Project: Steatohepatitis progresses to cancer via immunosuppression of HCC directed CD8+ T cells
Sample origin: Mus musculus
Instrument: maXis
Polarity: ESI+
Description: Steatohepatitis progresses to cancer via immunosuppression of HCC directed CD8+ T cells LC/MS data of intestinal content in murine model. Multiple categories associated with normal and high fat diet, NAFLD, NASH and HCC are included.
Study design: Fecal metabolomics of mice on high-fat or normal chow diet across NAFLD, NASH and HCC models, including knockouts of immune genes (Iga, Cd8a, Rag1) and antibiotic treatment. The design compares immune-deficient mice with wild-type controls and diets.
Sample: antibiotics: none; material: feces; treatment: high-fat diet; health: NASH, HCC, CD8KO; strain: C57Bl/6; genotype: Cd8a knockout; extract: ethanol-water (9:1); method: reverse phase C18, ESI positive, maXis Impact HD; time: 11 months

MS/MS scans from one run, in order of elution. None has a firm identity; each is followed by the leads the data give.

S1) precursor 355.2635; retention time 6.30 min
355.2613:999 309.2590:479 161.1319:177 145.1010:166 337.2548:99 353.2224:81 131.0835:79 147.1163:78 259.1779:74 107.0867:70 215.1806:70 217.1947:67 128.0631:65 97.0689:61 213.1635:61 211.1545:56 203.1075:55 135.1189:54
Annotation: Ion formula probably C24H35O2+. Possibly formed in the source. (p = 0.88).
Peak formulas, by exact mass: 355.2613: precursor; 337.2548: C24H33O+; 309.2590: C23H33+; 217.1947: C16H25+; 215.1806: C16H23+; 213.1635: C16H21+; 203.1075: C13H15O2+; 161.1319: C12H17+; 147.1163: C11H15+; 145.1010: C11H13+; 107.0867: C8H11+

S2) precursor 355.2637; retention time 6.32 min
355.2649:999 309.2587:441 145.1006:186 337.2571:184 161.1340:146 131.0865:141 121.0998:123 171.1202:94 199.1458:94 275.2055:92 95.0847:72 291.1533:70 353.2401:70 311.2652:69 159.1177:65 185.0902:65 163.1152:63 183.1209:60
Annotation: Ion formula C24H35O2+; adduct and structure open. Possibly formed in the source.

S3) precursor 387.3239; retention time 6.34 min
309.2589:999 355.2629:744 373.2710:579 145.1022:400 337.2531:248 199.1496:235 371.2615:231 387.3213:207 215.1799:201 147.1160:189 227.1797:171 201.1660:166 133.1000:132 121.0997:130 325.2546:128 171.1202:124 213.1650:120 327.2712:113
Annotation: Ion formula probably C21H43N2O4+. This scan alone may not settle the call. Some main peaks are unassigned, so the spectrum may be mixed.

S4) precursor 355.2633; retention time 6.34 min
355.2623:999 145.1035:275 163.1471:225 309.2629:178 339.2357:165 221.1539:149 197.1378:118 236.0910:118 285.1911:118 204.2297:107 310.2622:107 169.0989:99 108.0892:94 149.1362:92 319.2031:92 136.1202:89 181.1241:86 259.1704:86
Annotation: Ion formula probably C19H35N2O4+. Possibly formed in the source.

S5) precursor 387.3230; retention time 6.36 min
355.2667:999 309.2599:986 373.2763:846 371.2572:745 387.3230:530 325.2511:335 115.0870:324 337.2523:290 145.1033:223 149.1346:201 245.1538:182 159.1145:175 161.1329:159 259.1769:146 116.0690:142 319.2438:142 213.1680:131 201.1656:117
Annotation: Ion formula probably C21H43N2O4+. Some main peaks are unassigned, so the spectrum may be mixed.

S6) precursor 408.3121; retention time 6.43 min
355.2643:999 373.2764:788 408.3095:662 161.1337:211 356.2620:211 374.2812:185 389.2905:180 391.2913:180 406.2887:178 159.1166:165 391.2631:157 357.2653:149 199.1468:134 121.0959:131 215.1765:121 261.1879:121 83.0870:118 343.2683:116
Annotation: Ion formula probably C24H42NO4+. Likely class: Steroids and steroid derivatives. (p = 0.86).
Peak formulas, by exact mass: 408.3095: precursor; 373.2764: C24H37O3+; 356.2620: C23H34NO2+; 355.2643: C24H35O2+; 261.1879: C17H25O2+; 199.1468: C15H19+; 161.1337: C12H17+; 159.1166: C12H15+; 83.0870: C6H11+
Possible structures for C24H38O4 [M+NH4]+ (probability): 3a,7k-chenodeoxy-cholic-acid, CC(CCC(=O)O)C1CCC2C3C(=O)CC4CC(O)CCC4(C)C3CCC12C: 22%; 7alpha-hydroxy-3-oxo-5beta-cholan-24-oate, CC(CCC(=O)O)C1CCC2C3C(O)CC4CC(=O)CCC4(C)C3CCC12C: 11%; CC(=O)C1CCC2(C)C1C(O)CC1C3(C)CCC(=O)OC(C)(C)C3CCC12C: 5%; none of these: 62%

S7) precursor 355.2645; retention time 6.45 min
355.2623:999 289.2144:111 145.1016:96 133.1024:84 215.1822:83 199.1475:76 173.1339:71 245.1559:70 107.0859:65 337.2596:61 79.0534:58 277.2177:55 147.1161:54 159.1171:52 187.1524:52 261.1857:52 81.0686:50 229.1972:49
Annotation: Ion formula C24H35O2+; adduct and structure open. This scan alone may not settle the call. (p = 0.98).
Peak formulas, by exact mass: 355.2623: precursor; 289.2144: C19H29O2+; 277.2177: C18H29O2+; 261.1857: C17H25O2+; 245.1559: C16H21O2+; 229.1972: C17H25+; 199.1475: C15H19+; 173.1339: C13H17+; 159.1171: C12H15+; 147.1161: C11H15+; 145.1016: C11H13+; 133.1024: C10H13+; 107.0859: C8H11+; 81.0686: C6H9+; 79.0534: C6H7+
Possible structures for C24H38O4 [M+H-2H2O]+ (probability): Apocholic acid, CC(CCC(=O)O)C1CCC2=C3CCC4CC(O)CCC4(C)C3CC(O)C21C: 15%; none of these: 85%

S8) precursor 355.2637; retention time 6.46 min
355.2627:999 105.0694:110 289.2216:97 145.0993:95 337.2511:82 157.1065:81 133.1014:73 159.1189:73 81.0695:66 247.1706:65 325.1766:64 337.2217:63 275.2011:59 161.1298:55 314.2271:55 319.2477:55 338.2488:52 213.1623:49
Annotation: Ion formula probably C24H35O2+.

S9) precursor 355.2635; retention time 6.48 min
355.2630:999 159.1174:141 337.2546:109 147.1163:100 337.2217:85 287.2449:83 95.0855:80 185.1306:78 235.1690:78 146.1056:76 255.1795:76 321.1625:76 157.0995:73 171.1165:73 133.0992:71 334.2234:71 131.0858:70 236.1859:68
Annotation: Ion formula probably C24H35O2+.

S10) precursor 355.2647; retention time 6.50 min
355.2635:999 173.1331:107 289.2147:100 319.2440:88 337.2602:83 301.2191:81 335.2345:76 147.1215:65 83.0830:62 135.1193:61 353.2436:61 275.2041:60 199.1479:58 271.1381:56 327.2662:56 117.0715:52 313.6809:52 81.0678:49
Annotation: Ion formula probably C24H35O2+.

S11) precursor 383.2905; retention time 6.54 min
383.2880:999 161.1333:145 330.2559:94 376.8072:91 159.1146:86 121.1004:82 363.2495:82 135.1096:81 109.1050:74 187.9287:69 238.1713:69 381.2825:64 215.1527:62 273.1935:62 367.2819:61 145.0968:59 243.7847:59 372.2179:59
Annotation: Ion formula probably C24H40NaO2+. This scan alone may not settle the call.

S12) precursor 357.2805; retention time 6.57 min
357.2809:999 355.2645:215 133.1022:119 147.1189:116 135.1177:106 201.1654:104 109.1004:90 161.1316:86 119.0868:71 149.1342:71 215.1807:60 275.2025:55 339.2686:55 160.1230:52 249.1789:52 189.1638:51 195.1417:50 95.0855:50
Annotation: Ion formula C24H37O2+; adduct and structure open. Likely class: Steroids and steroid derivatives. (p = 1.00).
Peak formulas, by exact mass: 357.2809: precursor; 339.2686: C24H35O+; 275.2025: C18H27O2+; 215.1807: C16H23+; 201.1654: C15H21+; 189.1638: C14H21+; 161.1316: C12H17+; 149.1342: C11H17+; 135.1177: C10H15+; 133.1022: C10H13+; 119.0868: C9H11+; 109.1004: C8H13+; 95.0855: C7H11+

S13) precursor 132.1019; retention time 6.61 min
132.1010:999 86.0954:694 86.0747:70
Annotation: Likely formula C6H13NO2 ([M+H]+, ion C6H14NO2+). Likely class: Carboxylic acids and derivatives. This scan alone may not settle the call. (p = 0.90).
Peak formulas, by exact mass: 132.1010: precursor; 86.0954: C5H12N+
Possible structures for C6H13NO2 [M+H]+ (probability): Leucine, CC(C)CC(N)C(=O)O: 27%; none of these: 73%

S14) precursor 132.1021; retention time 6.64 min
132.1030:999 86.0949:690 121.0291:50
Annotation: Likely formula C6H13NO2 ([M+H]+, ion C6H14NO2+). Likely class: Carboxylic acids and derivatives. This scan alone may not settle the call. (p = 0.90).
Peak formulas, by exact mass: 132.1030: precursor; 86.0949: C5H12N+
Possible structures for C6H13NO2 [M+H]+ (probability): Leucine, CC(C)CC(N)C(=O)O: 27%; none of these: 73%

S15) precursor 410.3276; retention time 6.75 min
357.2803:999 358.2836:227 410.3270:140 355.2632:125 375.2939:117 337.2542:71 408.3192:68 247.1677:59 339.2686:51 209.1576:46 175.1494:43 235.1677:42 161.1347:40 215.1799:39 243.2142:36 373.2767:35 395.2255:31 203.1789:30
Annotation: [M+NH4]+ of C24H40O4; probably ChenoDeoxyCholic acid, CC(CCC(=O)O)C1CCC2C3C(O)CC4CC(O)CCC4(C)C3CCC12C or a near isomer. Likely class: Steroids and steroid derivatives. (p = 0.83).
Peak formulas, by exact mass: 410.3270: precursor; 357.2803: C24H37O2+; 339.2686: C24H35O+; 235.1677: C15H23O2+; 175.1494: C13H19+
Possible structures for C24H40O4 [M+NH4]+ (probability): Deoxycholic acid, CC(CCC(=O)O)C1CCC2C3CCC4CC(O)CCC4(C)C3CC(O)C12C: 30%; ChenoDeoxyCholic acid, CC(CCC(=O)O)C1CCC2C3C(O)CC4CC(O)CCC4(C)C3CCC12C: 9%; Hyodeoxycholic acid, CC(CCC(=O)O)C1CCC2C3CC(O)C4CC(O)CCC4(C)C3CCC12C: 9%; CC(CCC(=O)O)C1CCC2C3CCC4CC(O)CCC4(C)C3C(O)CC12C: 5%; none of these: 47%
